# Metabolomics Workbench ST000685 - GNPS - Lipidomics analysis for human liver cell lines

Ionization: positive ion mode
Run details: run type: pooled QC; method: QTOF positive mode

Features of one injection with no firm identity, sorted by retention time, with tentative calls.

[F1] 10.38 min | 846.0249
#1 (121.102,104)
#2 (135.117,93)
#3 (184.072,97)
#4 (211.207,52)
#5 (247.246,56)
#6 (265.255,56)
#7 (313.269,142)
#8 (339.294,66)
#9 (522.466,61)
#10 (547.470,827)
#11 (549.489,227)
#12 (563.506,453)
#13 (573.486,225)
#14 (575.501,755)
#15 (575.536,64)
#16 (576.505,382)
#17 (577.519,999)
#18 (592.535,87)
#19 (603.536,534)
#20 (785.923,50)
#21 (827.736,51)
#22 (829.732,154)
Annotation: Small ions: 135.117 C10H15+, 121.102 C9H13+. No formula scored well. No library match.

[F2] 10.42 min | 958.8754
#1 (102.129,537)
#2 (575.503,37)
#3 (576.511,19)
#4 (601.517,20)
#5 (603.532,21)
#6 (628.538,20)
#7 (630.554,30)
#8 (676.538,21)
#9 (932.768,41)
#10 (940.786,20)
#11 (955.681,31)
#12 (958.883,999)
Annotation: Best ion formula, uncertain: C61H114NO6+. The selected precursor is its M+2 isotope peak. Estimated probability 0.60.

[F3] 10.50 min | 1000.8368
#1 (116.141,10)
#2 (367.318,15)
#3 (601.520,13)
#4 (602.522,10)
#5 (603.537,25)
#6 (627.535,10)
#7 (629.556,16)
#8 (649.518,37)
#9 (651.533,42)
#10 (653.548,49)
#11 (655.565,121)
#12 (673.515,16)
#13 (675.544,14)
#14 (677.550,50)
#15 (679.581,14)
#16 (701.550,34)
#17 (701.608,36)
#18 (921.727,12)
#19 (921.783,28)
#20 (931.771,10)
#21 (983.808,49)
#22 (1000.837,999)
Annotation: Losses from the precursor: NH3 to 983.808. Best ion formula, uncertain: C65H110NO6+. Estimated probability 0.89.

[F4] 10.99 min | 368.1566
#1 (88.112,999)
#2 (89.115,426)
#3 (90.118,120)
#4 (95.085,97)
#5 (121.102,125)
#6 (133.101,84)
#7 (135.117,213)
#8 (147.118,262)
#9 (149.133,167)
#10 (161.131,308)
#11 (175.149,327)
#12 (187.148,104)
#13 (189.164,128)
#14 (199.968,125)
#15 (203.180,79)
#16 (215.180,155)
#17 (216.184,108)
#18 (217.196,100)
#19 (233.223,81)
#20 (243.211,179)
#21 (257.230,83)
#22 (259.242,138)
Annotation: Small ions: 149.133 C11H17+, 147.118 C11H15+, 135.117 C10H15+, 133.101 C10H13+, 121.102 C9H13+, 88.112 C5H14N+. No formula scored well. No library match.

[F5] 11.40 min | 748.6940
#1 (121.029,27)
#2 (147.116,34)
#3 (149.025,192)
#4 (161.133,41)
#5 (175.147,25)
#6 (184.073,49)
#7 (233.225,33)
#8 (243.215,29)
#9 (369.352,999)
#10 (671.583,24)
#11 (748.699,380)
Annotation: Tentatively the lipid CE 24:3 (C51H86O2, [M+NH4]+). Estimated probability 0.78.

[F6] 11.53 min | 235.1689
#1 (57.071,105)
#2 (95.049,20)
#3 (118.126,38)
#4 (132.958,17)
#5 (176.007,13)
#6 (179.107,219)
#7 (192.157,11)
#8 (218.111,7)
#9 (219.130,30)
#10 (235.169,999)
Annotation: Losses from the precursor: C4H8 to 179.107. [M+H]+ of C15H22O2; best candidate, uncertain: 3,5-Ditert-butyl-4-hydroxybenzaldehyde, CC(C)(C)c1cc(C=O)cc(C(C)(C)C)c1O. Estimated probability 0.58.
Chance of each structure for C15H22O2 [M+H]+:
3,5-Ditert-butyl-4-hydroxybenzaldehyde, CC(C)(C)c1cc(C=O)cc(C(C)(C)C)c1O (0.58)
3,5-Di-tert-butylsalicylaldehyde, CC(C)(C)c1cc(C=O)c(O)c(C(C)(C)C)c1 (0.19)
other (0.23)

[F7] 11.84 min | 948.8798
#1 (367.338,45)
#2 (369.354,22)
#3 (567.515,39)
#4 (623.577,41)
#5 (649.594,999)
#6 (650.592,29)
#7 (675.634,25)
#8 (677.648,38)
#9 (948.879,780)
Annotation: Best ion formula, uncertain: C63H114NO4+. Estimated probability 0.66.
Chance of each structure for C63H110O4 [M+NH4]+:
CCCCCCCCC=CCCCCCCCC(=O)OCC(C)CCCC(C)C1CCC2C3CC=C4CC(OC(=O)CCCCCCCC=CCCCCCCCC)CCC4(C)C3CCC12C (in silico) (0.07)
CCCCCCCCC=CCCCCCCCC(=O)OC1CCC2(C)C(=CCC3C2CCC2(C)C(C(C)CCC(OC(=O)CCCCCCCC=CCCCCCCCC)C(C)C)CCC32)C1 (in silico) (0.03)
other (0.90)

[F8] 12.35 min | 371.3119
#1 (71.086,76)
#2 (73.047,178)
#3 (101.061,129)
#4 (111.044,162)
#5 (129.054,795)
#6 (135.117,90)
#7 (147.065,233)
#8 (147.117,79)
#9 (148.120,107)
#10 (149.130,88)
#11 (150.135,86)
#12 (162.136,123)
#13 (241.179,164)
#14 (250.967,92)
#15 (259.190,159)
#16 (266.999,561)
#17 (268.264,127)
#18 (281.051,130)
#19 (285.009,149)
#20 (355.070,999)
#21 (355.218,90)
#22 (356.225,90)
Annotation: Small ions: 147.117 C11H15+, 135.117 C10H15+, 71.086 C5H11+. No formula scored well. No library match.
